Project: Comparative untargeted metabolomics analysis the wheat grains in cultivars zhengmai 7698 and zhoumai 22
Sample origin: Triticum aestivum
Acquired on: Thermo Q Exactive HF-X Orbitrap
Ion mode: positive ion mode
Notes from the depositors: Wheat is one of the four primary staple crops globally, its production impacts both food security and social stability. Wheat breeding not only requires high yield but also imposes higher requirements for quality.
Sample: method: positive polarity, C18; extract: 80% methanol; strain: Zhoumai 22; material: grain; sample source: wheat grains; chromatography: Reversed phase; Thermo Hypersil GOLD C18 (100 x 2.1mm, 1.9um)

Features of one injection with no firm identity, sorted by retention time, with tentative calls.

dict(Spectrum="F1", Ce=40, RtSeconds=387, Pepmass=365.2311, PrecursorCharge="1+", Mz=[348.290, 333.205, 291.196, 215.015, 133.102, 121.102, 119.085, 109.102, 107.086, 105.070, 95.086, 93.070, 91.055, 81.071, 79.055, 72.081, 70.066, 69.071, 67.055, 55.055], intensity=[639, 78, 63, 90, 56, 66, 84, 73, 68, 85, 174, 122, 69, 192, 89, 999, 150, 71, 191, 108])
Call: Fragments with one fitting formula: 133.102 C10H13+, 121.102 C9H13+, 119.085 C9H11+, 109.102 C8H13+, 107.086 C8H11+, 105.070 C8H9+, 95.086 C7H11+, 93.070 C7H9+, 91.055 C7H7+, 81.071 C6H9+, 79.055 C6H7+, 72.081 C4H10N+, 70.066 C4H8N+, 69.071 C5H9+, 67.055 C5H7+, 55.055 C4H7+. The spectrum may be mixed.

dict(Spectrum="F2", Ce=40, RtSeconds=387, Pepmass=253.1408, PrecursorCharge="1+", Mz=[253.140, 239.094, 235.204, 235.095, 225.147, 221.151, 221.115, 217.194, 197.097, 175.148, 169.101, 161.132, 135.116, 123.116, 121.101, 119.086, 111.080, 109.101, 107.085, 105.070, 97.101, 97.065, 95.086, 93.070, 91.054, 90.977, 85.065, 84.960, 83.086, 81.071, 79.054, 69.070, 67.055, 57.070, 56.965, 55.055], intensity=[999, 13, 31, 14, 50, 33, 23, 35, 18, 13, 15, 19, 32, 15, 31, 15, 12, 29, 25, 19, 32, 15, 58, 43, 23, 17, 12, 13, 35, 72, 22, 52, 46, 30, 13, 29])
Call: Neutral losses: CO to 225.147, CH4O to 221.115. Fragments with one fitting formula: 97.101 C7H13+, 95.086 C7H11+, 85.065 C5H9O+, 83.086 C6H11+, 81.071 C6H9+, 69.070 C5H9+, 67.055 C5H7+, 57.070 C4H9+, 55.055 C4H7+.

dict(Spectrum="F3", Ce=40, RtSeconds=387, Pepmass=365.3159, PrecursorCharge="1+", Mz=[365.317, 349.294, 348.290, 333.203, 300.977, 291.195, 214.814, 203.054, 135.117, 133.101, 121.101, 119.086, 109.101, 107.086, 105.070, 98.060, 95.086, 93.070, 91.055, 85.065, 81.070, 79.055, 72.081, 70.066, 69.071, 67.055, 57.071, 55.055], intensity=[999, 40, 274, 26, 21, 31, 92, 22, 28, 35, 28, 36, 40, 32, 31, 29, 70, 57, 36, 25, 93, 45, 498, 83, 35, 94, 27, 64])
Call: Tentatively the lipid FA 18:3;O amide of putrescine (C22H40N2O2, [M+H]+). The spectrum may be mixed.
Peak assignments: 365.317 C22H41N2O2+ precursor; 348.290 C22H38NO2+; 135.117 C10H15+; 133.101 C10H13+; 121.101 C9H13+; 119.086 C9H11+; 109.101 C8H13+; 107.086 C8H11+; 105.070 C8H9+; 98.060 C5H8NO+; 95.086 C7H11+; 93.070 C7H9+; 91.055 C7H7+; 85.065 C5H9O+; 81.070 C6H9+; 79.055 C6H7+; 72.081 C4H10N+; 70.066 C4H8N+; 69.071 C5H9+; 67.055 C5H7+; 57.071 C4H9+; 55.055 C4H7+

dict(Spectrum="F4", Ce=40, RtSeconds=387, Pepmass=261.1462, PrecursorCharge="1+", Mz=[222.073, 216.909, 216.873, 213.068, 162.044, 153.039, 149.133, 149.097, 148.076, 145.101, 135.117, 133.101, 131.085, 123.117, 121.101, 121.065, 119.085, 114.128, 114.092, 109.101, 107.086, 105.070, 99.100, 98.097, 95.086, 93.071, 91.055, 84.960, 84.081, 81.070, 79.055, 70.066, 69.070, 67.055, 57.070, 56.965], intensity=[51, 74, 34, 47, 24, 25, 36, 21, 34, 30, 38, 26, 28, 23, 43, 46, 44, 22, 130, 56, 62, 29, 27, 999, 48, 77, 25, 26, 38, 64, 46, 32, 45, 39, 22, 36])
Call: Fragments with one fitting formula: 114.092 C6H12NO+, 109.101 C8H13+, 107.086 C8H11+, 98.097 C6H12N+, 93.071 C7H9+, 81.070 C6H9+. The spectrum may be mixed.

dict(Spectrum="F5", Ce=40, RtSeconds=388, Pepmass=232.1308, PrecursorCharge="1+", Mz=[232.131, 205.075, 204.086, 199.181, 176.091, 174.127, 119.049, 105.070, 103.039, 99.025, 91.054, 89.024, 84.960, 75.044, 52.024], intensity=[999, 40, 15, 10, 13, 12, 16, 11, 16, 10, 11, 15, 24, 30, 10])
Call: Fragments with one fitting formula: 105.070 C8H9+, 103.039 C4H7O3+, 91.054 C7H7+, 89.024 C3H5O3+, 75.044 C3H7O2+.

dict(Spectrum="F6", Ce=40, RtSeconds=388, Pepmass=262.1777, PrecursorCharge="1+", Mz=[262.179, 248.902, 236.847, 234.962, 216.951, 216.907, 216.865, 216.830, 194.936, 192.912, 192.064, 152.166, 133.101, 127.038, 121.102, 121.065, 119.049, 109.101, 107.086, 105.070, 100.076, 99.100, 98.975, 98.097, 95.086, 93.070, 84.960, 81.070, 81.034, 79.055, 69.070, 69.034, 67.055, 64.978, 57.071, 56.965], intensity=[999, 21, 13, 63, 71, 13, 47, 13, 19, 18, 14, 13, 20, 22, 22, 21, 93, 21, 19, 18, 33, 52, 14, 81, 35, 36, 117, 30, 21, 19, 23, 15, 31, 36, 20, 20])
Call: Fragments with one fitting formula: 121.102 C9H13+, 109.101 C8H13+, 107.086 C8H11+, 100.076 C5H10NO+, 98.097 C6H12N+, 95.086 C7H11+, 93.070 C7H9+, 81.070 C6H9+, 81.034 C5H5O+, 79.055 C6H7+, 69.070 C5H9+, 69.034 C4H5O+, 67.055 C5H7+, 57.071 C4H9+.

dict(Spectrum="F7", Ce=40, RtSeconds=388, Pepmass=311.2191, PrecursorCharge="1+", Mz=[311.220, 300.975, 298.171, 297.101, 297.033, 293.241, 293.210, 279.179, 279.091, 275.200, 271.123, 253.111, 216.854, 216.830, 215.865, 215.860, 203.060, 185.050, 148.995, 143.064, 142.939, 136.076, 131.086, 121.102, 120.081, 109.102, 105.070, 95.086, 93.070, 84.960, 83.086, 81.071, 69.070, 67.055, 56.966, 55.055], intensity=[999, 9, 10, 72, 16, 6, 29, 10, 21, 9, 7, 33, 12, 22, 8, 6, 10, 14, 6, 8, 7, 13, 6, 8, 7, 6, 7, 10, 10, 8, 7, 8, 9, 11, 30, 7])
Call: Neutral losses: H2O to 293.210, 2 H2O to 275.200. Fragments with one fitting formula: 120.081 C8H10N+, 109.102 C8H13+, 105.070 C8H9+, 95.086 C7H11+, 93.070 C7H9+, 83.086 C6H11+, 81.071 C6H9+, 69.070 C5H9+, 67.055 C5H7+, 55.055 C4H7+.

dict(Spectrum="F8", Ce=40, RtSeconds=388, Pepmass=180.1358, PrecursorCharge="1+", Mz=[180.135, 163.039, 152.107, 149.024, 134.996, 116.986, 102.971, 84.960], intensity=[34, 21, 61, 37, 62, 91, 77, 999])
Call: Ion formula C9H19NNaO+; adduct and structure open. Another ion of the same compound would help confirm this. Much of the strong signal is not assigned to this ion.

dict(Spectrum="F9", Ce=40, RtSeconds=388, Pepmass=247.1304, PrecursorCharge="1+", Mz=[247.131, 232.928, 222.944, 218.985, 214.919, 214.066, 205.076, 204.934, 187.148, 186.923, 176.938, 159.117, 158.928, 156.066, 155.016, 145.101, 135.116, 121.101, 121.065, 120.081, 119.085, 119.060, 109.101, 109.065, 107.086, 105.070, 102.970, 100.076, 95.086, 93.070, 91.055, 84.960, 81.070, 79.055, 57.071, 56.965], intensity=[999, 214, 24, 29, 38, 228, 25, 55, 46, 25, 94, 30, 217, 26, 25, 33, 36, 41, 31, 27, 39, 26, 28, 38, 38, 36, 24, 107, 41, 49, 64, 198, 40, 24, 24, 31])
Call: Fragments with one fitting formula: 156.066 C7H10NO3+, 135.116 C10H15+, 121.101 C9H13+, 119.085 C9H11+, 109.101 C8H13+, 107.086 C8H11+, 105.070 C8H9+, 100.076 C5H10NO+, 95.086 C7H11+, 93.070 C7H9+, 91.055 C7H7+, 81.070 C6H9+, 79.055 C6H7+, 57.071 C4H9+.

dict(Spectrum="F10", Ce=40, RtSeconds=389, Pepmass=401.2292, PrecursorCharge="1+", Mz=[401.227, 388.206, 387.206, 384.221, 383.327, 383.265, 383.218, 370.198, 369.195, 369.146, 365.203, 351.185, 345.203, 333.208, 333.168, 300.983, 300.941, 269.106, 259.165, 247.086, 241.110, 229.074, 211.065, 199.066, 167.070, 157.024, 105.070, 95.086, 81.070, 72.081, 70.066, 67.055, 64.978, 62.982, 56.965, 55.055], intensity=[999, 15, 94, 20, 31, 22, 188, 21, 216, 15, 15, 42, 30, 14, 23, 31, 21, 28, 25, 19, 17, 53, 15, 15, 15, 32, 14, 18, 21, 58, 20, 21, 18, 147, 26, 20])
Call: Fragments with one fitting formula: 105.070 C8H9+, 95.086 C7H11+, 81.070 C6H9+, 72.081 C4H10N+, 70.066 C4H8N+, 67.055 C5H7+, 55.055 C4H7+. The spectrum may be mixed.

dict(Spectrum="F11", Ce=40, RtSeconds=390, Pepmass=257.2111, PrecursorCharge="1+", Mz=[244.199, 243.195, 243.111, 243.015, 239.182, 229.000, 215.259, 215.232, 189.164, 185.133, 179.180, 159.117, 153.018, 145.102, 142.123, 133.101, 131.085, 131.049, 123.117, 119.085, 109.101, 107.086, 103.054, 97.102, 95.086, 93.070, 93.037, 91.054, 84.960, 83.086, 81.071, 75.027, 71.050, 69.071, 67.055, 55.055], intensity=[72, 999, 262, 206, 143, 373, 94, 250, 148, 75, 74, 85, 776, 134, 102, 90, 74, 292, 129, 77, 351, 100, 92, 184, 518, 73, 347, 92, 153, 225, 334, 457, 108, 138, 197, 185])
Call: Ion C15H29O3+, likely [M+H]+ of C15H28O3; structure open. The spectrum may be mixed.
Peak assignments: 243.195 C14H27O3+; 189.164 C14H21+; 179.180 C13H23+; 159.117 C12H15+; 133.101 C10H13+; 131.085 C10H11+; 123.117 C9H15+; 119.085 C9H11+; 109.101 C8H13+; 107.086 C8H11+; 103.054 C8H7+; 97.102 C7H13+; 95.086 C7H11+; 93.070 C7H9+; 91.054 C7H7+; 83.086 C6H11+; 81.071 C6H9+; 71.050 C4H7O+; 69.071 C5H9+; 67.055 C5H7+; 55.055 C4H7+

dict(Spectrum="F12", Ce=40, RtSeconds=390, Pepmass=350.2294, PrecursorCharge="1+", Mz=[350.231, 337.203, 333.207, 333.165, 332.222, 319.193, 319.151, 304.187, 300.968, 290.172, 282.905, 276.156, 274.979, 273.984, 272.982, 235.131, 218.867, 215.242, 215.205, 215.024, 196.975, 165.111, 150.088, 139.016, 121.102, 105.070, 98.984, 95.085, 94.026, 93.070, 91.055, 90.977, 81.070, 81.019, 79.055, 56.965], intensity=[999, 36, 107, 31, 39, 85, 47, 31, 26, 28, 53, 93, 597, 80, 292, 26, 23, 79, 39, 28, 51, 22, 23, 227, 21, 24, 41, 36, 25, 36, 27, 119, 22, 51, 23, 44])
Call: Fragments with one fitting formula: 95.085 C7H11+, 93.070 C7H9+. The spectrum may be mixed.

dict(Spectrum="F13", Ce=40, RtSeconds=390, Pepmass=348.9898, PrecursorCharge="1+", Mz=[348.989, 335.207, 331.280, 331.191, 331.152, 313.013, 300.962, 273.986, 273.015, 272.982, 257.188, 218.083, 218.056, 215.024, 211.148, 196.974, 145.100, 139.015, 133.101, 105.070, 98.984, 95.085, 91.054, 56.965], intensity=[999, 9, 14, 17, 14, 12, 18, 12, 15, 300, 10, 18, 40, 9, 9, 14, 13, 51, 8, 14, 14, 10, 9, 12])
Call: Likely Tris(1-chloro-2-propyl)phosphate, CC(CCl)OP(=O)(OC(C)CCl)OC(C)CCl or a close isomer (C9H18Cl3O4P, [M+Na]+). Likely class: Organic phosphoric acids and derivatives.
Peak assignments: 348.989 C9H18Cl3NaO4P+ precursor; 272.982 C6H13Cl2NaO4P+; 105.070 C8H9+
Candidates for C9H18Cl3O4P [M+Na]+, with the chance of each: Tris(1-chloro-2-propyl)phosphate, CC(CCl)OP(=O)(OC(C)CCl)OC(C)CCl, p=45%; Tris(3-chloropropyl) phosphate, O=P(OCCCCl)(OCCCCl)OCCCCl, p=7%; bis(1-chloropropan-2-yl) 2-chloropropyl phosphate, CC(Cl)COP(=O)(OC(C)CCl)OC(C)CCl, p=6%; Tris(2-chloropropyl) phosphate, CC(Cl)COP(=O)(OCC(C)Cl)OCC(C)Cl, p=6%; none of these, p=36%

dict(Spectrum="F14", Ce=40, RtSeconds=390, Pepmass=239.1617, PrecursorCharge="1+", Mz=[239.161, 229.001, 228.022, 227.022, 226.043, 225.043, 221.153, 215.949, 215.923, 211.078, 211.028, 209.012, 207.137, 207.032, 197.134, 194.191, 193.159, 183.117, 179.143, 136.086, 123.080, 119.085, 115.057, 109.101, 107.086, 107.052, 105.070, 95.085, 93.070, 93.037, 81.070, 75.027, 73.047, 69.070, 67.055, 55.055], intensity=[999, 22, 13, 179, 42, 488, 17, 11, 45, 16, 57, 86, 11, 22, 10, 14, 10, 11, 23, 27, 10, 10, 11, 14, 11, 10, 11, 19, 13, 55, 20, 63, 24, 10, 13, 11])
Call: Likely siloxane background ion.

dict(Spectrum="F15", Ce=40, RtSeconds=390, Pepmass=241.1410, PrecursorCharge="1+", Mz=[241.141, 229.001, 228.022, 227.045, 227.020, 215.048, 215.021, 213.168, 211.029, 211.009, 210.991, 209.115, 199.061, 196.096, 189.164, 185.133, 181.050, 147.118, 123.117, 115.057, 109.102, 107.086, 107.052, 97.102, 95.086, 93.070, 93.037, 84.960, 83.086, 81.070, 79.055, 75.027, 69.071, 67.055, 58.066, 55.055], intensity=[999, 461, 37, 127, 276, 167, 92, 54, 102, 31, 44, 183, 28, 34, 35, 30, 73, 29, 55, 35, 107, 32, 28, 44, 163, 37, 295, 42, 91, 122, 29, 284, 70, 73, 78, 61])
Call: Ion C11H22NaO4+, likely [M+Na]+ of C11H22O4; structure open.
